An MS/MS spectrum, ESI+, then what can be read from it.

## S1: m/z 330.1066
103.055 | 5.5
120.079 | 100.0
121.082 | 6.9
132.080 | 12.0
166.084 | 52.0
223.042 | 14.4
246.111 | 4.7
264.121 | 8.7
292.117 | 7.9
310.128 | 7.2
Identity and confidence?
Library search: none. No confident formula. Small ions: 132.080 C9H10N+, 120.079 C8H10N+. Commonly read as 120.079 (phenylalanine immonium), though other structures fit. Observed at 0.5 min.

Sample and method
Organism: Homo sapiens
Acquired on: maXis
Preparation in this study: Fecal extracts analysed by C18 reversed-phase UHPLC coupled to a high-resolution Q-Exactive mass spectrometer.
Study design: Untargeted metabolomics of human fecal samples from people with inflammatory bowel disease (Crohn's disease, ulcerative colitis) and healthy people, to relate metabolite profiles to disease group and severity. Runs include extraction blanks, no-injection blanks and standard mixes.
Sample: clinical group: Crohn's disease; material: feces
Project: IBD Severity Part 2 Human Samples
Keywords: Human, IBD, Fecal, Serum
